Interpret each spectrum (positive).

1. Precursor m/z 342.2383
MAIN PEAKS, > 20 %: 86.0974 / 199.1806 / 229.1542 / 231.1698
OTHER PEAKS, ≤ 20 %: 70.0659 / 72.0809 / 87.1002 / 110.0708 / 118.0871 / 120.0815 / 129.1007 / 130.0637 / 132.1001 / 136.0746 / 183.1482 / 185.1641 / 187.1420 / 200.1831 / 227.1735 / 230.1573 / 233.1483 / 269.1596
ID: Likely formula C17H31N3O4 ([M+H]+, ion C17H32N3O4+). This scan alone may not settle the call. Estimated probability 0.92. It comes off at 187 s.
Fragment ions: 231.1698 = C11H23N2O3+ | 229.1542 = C11H21N2O3+ | 199.1806 = C11H23N2O+ | 185.1641 = C10H21N2O+ | 183.1482 = C10H19N2O+ | 136.0746 = C8H10NO+ | 110.0708 = C5H8N3+ | 70.0659 = C4H8N+

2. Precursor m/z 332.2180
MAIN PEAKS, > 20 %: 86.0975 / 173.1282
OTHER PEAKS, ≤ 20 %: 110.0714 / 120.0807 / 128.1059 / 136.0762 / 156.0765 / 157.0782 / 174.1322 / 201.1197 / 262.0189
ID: Best ion formula, uncertain: C15H30N3O5+. This scan alone may not settle the call. Estimated probability 0.80. It comes off at 180 s.
Possible structures for C15H29N3O5 [M+H]+ (probability): Ser-Ile-Ile, CCC(C)C(NC(=O)C(NC(=O)C(N)CO)C(C)CC)C(=O)O 24% | Ser-Ile-Leu, CCC(C)C(NC(=O)C(N)CO)C(=O)NC(CC(C)C)C(=O)O 7% | Ser-Leu-Leu, CC(C)CC(NC(=O)C(CC(C)C)NC(=O)C(N)CO)C(=O)O 7% | Thr-Val-Leu, CC(C)CC(NC(=O)C(NC(=O)C(N)C(C)O)C(C)C)C(=O)O 6% | Ser-Leu-Ile, CCC(C)C(NC(=O)C(CC(C)C)NC(=O)C(N)CO)C(=O)O 5% | something else 51%
Fragment ions: 173.1282 = C8H17N2O2+ | 128.1059 = C7H14NO+ | 110.0714 = C5H8N3+

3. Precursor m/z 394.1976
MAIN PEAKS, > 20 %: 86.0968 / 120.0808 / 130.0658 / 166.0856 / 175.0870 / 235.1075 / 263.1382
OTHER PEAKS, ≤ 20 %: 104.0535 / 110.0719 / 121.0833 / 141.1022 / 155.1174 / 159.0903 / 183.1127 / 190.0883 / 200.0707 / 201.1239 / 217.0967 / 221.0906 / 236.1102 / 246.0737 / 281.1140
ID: Likely formula C19H27N3O6 ([M+H]+, ion C19H28N3O6+). Likely class: Polypeptides. Estimated probability 0.95. It comes off at 195 s.
Possible structures for C19H27N3O6 [M+H]+ (probability): Asp-Phe-Ile, CCC(C)C(NC(=O)C(Cc1ccccc1)NC(=O)C(N)CC(=O)O)C(=O)O 17% | Asp-Ile-Phe, CCC(C)C(NC(=O)C(N)CC(=O)O)C(=O)NC(Cc1ccccc1)C(=O)O 4% | something else 79%
Fragment ions: 281.1140 = C13H17N2O5+ | 263.1382 = C14H19N2O3+ | 235.1075 = C12H15N2O3+ | 217.0967 = C12H13N2O2+ | 201.1239 = C9H17N2O3+ | 200.0707 = C12H10NO2+ | 183.1127 = C9H15N2O2+ | 175.0870 = C10H11N2O+ | 166.0856 = C9H12NO2+ | 155.1174 = C8H15N2O+ | 141.1022 = C7H13N2O+ | 130.0658 = C9H8N+ | 110.0719 = C5H8N3+ | 86.0968 = C5H12N+

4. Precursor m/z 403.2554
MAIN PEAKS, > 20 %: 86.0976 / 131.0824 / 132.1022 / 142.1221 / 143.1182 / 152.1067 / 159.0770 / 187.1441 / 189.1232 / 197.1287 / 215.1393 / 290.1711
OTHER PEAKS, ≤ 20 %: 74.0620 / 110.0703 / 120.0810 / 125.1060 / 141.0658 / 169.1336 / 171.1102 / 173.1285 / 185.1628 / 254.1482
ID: Likely formula C18H34N4O6 ([M+H]+, ion C18H35N4O6+). Estimated probability 0.95. It comes off at 178 s.
Fragment ions: 290.1711 = C12H24N3O5+ | 215.1393 = C10H19N2O3+ | 197.1287 = C10H17N2O2+ | 189.1232 = C8H17N2O3+ | 187.1441 = C9H19N2O2+ | 173.1285 = C8H17N2O2+ | 169.1336 = C9H17N2O+ | 159.0770 = C6H11N2O3+ | 152.1067 = C9H14NO+ | 143.1182 = C7H15N2O+ | 142.1221 = C8H16NO+ | 141.0658 = C6H9N2O2+ | 132.1022 = C6H14NO2+ | 110.0703 = C5H8N3+

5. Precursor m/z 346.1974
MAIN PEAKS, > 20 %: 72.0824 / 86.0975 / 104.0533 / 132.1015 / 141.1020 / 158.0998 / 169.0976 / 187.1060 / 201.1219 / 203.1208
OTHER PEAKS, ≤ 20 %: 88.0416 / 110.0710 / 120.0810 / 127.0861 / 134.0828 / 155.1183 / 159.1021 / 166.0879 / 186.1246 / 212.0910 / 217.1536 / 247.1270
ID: Best ion formula, uncertain: C15H28N3O6+. This scan alone may not settle the call. It comes off at 159 s.

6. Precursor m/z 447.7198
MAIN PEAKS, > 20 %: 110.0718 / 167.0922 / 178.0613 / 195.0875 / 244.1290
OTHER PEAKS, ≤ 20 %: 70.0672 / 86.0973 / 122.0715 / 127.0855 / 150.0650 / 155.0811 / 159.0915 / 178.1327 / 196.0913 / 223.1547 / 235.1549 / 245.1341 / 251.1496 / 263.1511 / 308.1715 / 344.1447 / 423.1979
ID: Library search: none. No confident formula. Low-mass fragments fit 159.0915 C10H11N2+, 155.0811 C7H11N2O2+. It comes off at 178 s.

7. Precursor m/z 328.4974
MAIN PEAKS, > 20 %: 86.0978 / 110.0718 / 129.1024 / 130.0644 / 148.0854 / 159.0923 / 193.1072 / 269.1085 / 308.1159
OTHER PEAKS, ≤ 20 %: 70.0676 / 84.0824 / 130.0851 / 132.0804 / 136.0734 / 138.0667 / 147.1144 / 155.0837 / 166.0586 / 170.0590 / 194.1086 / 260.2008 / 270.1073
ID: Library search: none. No confident formula. It comes off at 188 s.

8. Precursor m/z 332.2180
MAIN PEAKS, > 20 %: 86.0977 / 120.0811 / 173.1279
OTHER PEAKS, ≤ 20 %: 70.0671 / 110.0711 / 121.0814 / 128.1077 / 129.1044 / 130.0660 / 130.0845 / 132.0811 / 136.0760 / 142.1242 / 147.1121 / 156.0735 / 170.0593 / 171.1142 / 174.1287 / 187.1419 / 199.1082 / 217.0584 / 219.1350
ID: Best ion formula, uncertain: C15H30N3O5+. This scan alone may not settle the call. Estimated probability 0.80. It comes off at 182 s.
Possible structures for C15H29N3O5 [M+H]+ (probability): Ser-Ile-Ile, CCC(C)C(NC(=O)C(NC(=O)C(N)CO)C(C)CC)C(=O)O 24% | Ser-Ile-Leu, CCC(C)C(NC(=O)C(N)CO)C(=O)NC(CC(C)C)C(=O)O 7% | Ser-Leu-Leu, CC(C)CC(NC(=O)C(CC(C)C)NC(=O)C(N)CO)C(=O)O 7% | Thr-Val-Leu, CC(C)CC(NC(=O)C(NC(=O)C(N)C(C)O)C(C)C)C(=O)O 6% | Ser-Leu-Ile, CCC(C)C(NC(=O)C(CC(C)C)NC(=O)C(N)CO)C(=O)O 5% | something else 51%
Fragment ions: 199.1082 = C9H15N2O3+ | 173.1279 = C8H17N2O2+ | 170.0593 = C11H8NO+ | 147.1121 = C6H15N2O2+ | 136.0760 = C8H10NO+ | 132.0811 = C9H10N+ | 128.1077 = C7H14NO+ | 110.0711 = C5H8N3+

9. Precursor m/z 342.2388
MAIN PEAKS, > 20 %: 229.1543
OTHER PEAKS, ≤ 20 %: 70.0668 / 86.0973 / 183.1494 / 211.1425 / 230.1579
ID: Likely formula C17H31N3O4 ([M+H]+, ion C17H32N3O4+). This scan alone may not settle the call. Estimated probability 0.92. It comes off at 191 s.
Possible structures for C17H31N3O4 [M+H]+ (probability): diprotin A, CCC(C)C(N)C(=O)N1CCCC1C(=O)NC(C(=O)O)C(C)CC 18% | Leu-Pro-Ile, CCC(C)C(NC(=O)C1CCCN1C(=O)C(N)CC(C)C)C(=O)O 6% | Ile-Pro-Leu, CCC(C)C(N)C(=O)N1CCCC1C(=O)NC(CC(C)C)C(=O)O 5% | Leu-Pro-Leu, CC(C)CC(N)C(=O)N1CCCC1C(=O)NC(CC(C)C)C(=O)O 3% | something else 68%
Fragment ions: 229.1543 = C11H21N2O3+ | 183.1494 = C10H19N2O+ | 86.0973 = C5H12N+

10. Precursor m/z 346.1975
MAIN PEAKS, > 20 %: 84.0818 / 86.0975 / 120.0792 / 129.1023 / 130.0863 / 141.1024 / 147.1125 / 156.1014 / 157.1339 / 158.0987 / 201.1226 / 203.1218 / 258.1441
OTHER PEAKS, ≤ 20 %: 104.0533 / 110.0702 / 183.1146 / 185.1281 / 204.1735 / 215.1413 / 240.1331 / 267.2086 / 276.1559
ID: Likely formula C15H27N3O6 ([M+H]+, ion C15H28N3O6+). Estimated probability 0.72. It comes off at 161 s.
Possible structures for C15H27N3O6 [M+H]+ (probability): Leu-Asp-Val, CC(C)CC(N)C(=O)NC(CC(=O)O)C(=O)NC(C(=O)O)C(C)C 12% | Asp-Ile-Val, CCC(C)C(NC(=O)C(N)CC(=O)O)C(=O)NC(C(=O)O)C(C)C 10% | Asp-Leu-Val, CC(C)CC(NC(=O)C(N)CC(=O)O)C(=O)NC(C(=O)O)C(C)C 8% | CCCC(=O)NC(CCC(=O)O)C(=O)NC(CCCCN)C(=O)O (in silico) 4% | something else 66%
Fragment ions: 276.1559 = C11H22N3O5+ (C4H6O lost) | 258.1441 = C11H20N3O4+ (C4H8O2 lost) | 240.1331 = C11H18N3O3+ | 215.1413 = C13H17N3+• | 204.1735 = C14H22N+ | 201.1226 = C9H17N2O3+ | 185.1281 = C9H17N2O2+ | 157.1339 = C8H17N2O+ | 156.1014 = C8H14NO2+ | 147.1125 = C6H15N2O2+ | 141.1024 = C7H13N2O+ | 130.0863 = C6H12NO2+ | 129.1023 = C6H13N2O+ | 110.0702 = C5H8N3+

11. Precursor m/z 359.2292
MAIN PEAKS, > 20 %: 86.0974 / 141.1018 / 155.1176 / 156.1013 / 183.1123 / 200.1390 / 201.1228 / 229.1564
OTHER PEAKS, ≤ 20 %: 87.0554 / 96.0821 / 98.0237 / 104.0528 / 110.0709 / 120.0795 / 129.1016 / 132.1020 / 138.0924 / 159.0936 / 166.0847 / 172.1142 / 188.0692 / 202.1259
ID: Likely formula C16H30N4O5 ([M+H]+, ion C16H31N4O5+). Estimated probability 0.95. It comes off at 178 s.
Possible structures for C16H30N4O5 [M+H]+ (probability): Asn-Leu-Leu, CC(C)CC(NC(=O)C(CC(C)C)NC(=O)C(N)CC(N)=O)C(=O)O 30% | something else 70%
Fragment ions: 229.1564 = C14H19N3+• | 201.1228 = C9H17N2O3+ | 200.1390 = C9H18N3O2+ | 188.0692 = C9H8N4O+• | 183.1123 = C9H15N2O2+ | 166.0847 = C7H10N4O+• | 156.1013 = C8H14NO2+ | 155.1176 = C8H15N2O+ | 141.1018 = C7H13N2O+ | 132.1020 = C6H14NO2+ | 129.1016 = C6H13N2O+ | 110.0709 = C5H8N3+ | 98.0237 = C4H4NO2+ | 87.0554 = C3H7N2O+

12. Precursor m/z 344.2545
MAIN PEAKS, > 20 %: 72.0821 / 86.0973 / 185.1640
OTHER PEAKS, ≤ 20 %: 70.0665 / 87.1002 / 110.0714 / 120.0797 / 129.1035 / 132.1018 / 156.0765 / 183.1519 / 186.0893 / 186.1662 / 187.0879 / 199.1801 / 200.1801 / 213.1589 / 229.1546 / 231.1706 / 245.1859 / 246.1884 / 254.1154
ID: Likely formula C17H33N3O4 ([M+H]+, ion C17H34N3O4+). This scan alone may not settle the call. Estimated probability 0.71. It comes off at 194 s.
Possible structures for C17H33N3O4 [M+H]+ (probability): Leu-Val-Ile, CCC(C)C(NC(=O)C(NC(=O)C(N)CC(C)C)C(C)C)C(=O)O 15% | Ile-Val-Leu, CCC(C)C(N)C(=O)NC(C(=O)NC(CC(C)C)C(=O)O)C(C)C 5% | Leu-Val-Leu, CC(C)CC(N)C(=O)NC(C(=O)NC(CC(C)C)C(=O)O)C(C)C 4% | Val-Ile-Ile, CCC(C)C(NC(=O)C(NC(=O)C(N)C(C)C)C(C)CC)C(=O)O 4% | something else 72%
Fragment ions: 245.1859 = C12H25N2O3+ (C5H9NO lost) | 231.1706 = C11H23N2O3+ | 229.1546 = C11H21N2O3+ | 213.1589 = C11H21N2O2+ | 199.1801 = C11H23N2O+ | 185.1640 = C10H21N2O+ | 132.1018 = C6H14NO2+ | 86.0973 = C5H12N+

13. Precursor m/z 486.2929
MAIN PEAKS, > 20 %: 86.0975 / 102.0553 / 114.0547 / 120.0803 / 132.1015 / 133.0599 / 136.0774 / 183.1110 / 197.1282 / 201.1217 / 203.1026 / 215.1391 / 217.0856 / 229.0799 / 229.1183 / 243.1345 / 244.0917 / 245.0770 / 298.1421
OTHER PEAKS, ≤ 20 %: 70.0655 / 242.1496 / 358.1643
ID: Likely formula C22H39N5O7 ([M+H]+, ion C22H40N5O7+). This scan alone may not settle the call. Estimated probability 0.92. It comes off at 170 s.
Possible structures for C22H39N5O7 [M+H]+ (probability): CC(C)CC(N)C(=O)NC(C)C(=O)NC(CO)C(=O)N1CCCC1C(=O)NC(C(=O)O)C(C)C (in silico) 8% | CC(C)CC(NC(=O)C(C)N)C(=O)NC(CO)C(=O)N1CCCC1C(=O)NC(C(=O)O)C(C)C (in silico) 3% | something else 89%
Fragment ions: 245.0770 = C9H13N2O6+ | 244.0917 = C9H14N3O5+ | 243.1345 = C11H19N2O4+ | 242.1496 = C11H20N3O3+ | 229.1183 = C10H17N2O4+ | 229.0799 = C7H11N5O4+• | 217.0856 = C13H13O3+ | 215.1391 = C10H19N2O3+ | 203.1026 = C8H15N2O4+ | 197.1282 = C10H17N2O2+ | 183.1110 = C7H13N5O+• | 133.0599 = C4H9N2O3+ | 132.1015 = C6H14NO2+ | 114.0547 = C5H8NO2+ | 102.0553 = C4H8NO2+ | 70.0655 = C4H8N+

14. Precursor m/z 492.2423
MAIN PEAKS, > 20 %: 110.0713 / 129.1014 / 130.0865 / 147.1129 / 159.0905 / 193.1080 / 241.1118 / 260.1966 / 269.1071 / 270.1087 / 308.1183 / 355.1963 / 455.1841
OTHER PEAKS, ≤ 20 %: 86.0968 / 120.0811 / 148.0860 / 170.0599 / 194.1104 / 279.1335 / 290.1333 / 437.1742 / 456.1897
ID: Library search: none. No confident formula. Low-mass fragments fit 147.1129 C6H15N2O2+, 130.0865 C6H12NO2+, 110.0713 C5H8N3+, 86.0968 C5H12N+. It comes off at 184 s.

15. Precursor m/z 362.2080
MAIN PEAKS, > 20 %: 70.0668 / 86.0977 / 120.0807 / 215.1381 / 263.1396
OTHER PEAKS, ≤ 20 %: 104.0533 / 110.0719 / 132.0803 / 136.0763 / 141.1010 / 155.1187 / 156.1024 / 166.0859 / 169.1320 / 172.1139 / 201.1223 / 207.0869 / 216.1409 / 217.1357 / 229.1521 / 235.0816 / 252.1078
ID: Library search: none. No confident formula. Low-mass fragments fit 132.0803 C9H10N+. It comes off at 185 s.

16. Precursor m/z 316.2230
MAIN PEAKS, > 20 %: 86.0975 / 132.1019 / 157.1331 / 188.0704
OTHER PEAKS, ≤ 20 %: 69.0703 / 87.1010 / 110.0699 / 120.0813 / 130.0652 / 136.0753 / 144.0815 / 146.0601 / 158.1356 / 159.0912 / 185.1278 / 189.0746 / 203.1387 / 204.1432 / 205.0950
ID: Likely formula C15H29N3O4 ([M+H]+, ion C15H30N3O4+). Estimated probability 0.97. It comes off at 180 s.
Possible structures for C15H29N3O4 [M+H]+ (probability): Leu-Ala-Leu, CC(C)CC(N)C(=O)NC(C)C(=O)NC(CC(C)C)C(=O)O 13% | Leu-Ala-Ile, CCC(C)C(NC(=O)C(C)NC(=O)C(N)CC(C)C)C(=O)O 4% | Ile-Ala-Leu, CCC(C)C(N)C(=O)NC(C)C(=O)NC(CC(C)C)C(=O)O 4% | Ile-Ala-Ile, CCC(C)C(N)C(=O)NC(C)C(=O)NC(C(=O)O)C(C)CC 3% | something else 76%
Fragment ions: 203.1387 = C9H19N2O3+ | 185.1278 = C9H17N2O2+ | 159.0912 = C10H11N2+ | 157.1331 = C8H17N2O+ | 146.0601 = C9H8NO+ | 132.1019 = C6H14NO2+

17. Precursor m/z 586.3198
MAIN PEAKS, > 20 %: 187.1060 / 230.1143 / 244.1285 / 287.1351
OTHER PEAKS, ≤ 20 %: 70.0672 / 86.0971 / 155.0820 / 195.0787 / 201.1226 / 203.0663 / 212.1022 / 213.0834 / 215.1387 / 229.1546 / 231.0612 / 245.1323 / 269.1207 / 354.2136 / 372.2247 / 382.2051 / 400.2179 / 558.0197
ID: Best ion formula, uncertain: C25H44N7O9+. Estimated probability 0.80. It comes off at 157 s.
Possible structures for C25H43N7O9 [M+H]+ (probability): CC(C)CC(NC(=O)C(NC(=O)C(N)CCC(N)=O)C(C)O)C(=O)NCC(=O)NC(C)C(=O)N1CCCC1C(=O)O 7% | CCC(C)C(N)C(=O)NC(C(=O)NCC(=O)NC(C)C(=O)N1CCCC1C(=O)NC(CCC(N)=O)C(=O)O)C(C)O (in silico) 4% | CCC(C)C(NC(=O)C(N)C(C)O)C(=O)NC(CCC(N)=O)C(=O)N1CCCC1C(=O)NC(CCC(N)=O)C(=O)O (in silico) 3% | something else 86%
Fragment ions: 400.2179 = C17H30N5O6+ | 372.2247 = C16H30N5O5+ | 354.2136 = C16H28N5O4+ | 287.1351 = C11H19N4O5+ | 269.1207 = C6H17N6O6+ | 244.1285 = C10H18N3O4+ | 231.0612 = C8H11N2O6+ | 230.1143 = C10H12N7+ | 229.1546 = C11H21N2O3+ | 215.1387 = C10H19N2O3+ | 213.0834 = C4H13N4O6+ | 212.1022 = C9H14N3O3+ | 203.0663 = C7H11N2O5+ | 201.1226 = C9H17N2O3+ | 155.0820 = C7H11N2O2+ | 86.0971 = C5H12N+

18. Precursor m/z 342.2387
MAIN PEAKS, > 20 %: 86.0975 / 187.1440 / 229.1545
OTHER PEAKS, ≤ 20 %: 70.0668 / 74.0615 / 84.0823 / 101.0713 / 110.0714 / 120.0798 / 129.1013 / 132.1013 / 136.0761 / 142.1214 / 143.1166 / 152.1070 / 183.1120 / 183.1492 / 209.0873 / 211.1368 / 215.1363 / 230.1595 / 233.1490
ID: [M+H]+ of C17H31N3O4; a weak lead is Leu-Pro-Ile, CCC(C)C(NC(=O)C1CCCN1C(=O)C(N)CC(C)C)C(=O)O or something close to it. Estimated probability 0.51. It comes off at 183 s.
Fragment ions: 233.1490 = C10H21N2O4+ | 229.1545 = C11H21N2O3+ | 187.1440 = C9H19N2O2+ | 183.1492 = C10H19N2O+ | 136.0761 = C8H10NO+ | 132.1013 = C6H14NO2+ | 129.1013 = C6H13N2O+ | 110.0714 = C5H8N3+

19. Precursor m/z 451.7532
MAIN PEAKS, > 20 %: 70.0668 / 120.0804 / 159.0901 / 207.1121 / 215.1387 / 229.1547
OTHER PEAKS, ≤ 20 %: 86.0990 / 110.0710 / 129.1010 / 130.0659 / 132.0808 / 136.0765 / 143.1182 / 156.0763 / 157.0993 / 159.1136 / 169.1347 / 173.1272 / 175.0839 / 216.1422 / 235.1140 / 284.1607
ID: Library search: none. No confident formula. Low-mass fragments fit 156.0763 C6H10N3O2+, 143.1182 C7H15N2O+, 132.0808 C9H10N+, 110.0710 C5H8N3+. It comes off at 193 s.

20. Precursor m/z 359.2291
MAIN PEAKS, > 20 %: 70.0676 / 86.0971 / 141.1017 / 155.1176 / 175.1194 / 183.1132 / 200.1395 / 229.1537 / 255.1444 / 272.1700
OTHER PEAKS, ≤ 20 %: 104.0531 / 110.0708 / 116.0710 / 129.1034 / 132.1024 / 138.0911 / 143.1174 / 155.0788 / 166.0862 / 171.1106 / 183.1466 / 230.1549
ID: Best ion formula, uncertain: C16H31N4O5+. Estimated probability 0.64. It comes off at 174 s.
Fragment ions: 255.1444 = C11H19N4O3+ | 229.1537 = C11H21N2O3+ | 200.1395 = C9H18N3O2+ | 183.1132 = C9H15N2O2+ | 175.1194 = C6H15N4O2+ | 166.0862 = C9H12NO2+ | 155.1176 = C8H15N2O+ | 143.1174 = C7H15N2O+ | 141.1017 = C7H13N2O+ | 138.0911 = C8H12NO+ | 132.1024 = C6H14NO2+ | 116.0710 = C5H10NO2+ | 110.0708 = C5H8N3+ | 86.0971 = C5H12N+

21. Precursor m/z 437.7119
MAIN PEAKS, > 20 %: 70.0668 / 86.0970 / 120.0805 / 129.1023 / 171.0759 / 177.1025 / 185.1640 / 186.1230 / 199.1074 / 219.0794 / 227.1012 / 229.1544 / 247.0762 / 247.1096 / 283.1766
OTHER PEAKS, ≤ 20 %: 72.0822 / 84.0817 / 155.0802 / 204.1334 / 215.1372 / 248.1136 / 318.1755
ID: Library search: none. No confident formula. Low-mass fragments fit 171.0759 C7H11N2O3+, 129.1023 C6H13N2O+. It comes off at 174 s.

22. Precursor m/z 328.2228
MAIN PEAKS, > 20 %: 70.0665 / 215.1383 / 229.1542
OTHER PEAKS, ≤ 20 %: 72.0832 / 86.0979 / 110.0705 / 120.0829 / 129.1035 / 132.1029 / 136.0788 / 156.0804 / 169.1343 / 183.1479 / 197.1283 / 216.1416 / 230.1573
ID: [M+H]+ of C16H29N3O4; a weak lead is Ile-Pro-Val, CCC(C)C(N)C(=O)N1CCCC1C(=O)NC(C(=O)O)C(C)C or something close to it. This scan alone may not settle the call. Estimated probability 0.52. It comes off at 158 s.
Possible structures for C16H29N3O4 [M+H]+ (probability): Leu-Pro-Val, CC(C)CC(N)C(=O)N1CCCC1C(=O)NC(C(=O)O)C(C)C 25% | Ile-Pro-Val, CCC(C)C(N)C(=O)N1CCCC1C(=O)NC(C(=O)O)C(C)C 20% | something else 55%
Fragment ions: 229.1542 = C11H21N2O3+ (C5H9NO lost) | 215.1383 = C10H19N2O3+ | 169.1343 = C9H17N2O+ | 110.0705 = C5H8N3+

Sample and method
Species: Mus musculus
Instrument: impact
Preparation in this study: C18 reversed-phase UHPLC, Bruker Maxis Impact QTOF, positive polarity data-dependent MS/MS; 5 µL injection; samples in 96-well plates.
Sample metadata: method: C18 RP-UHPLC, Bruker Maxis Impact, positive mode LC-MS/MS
Keywords: GNPS, Metabolomics, mus musculus
Repository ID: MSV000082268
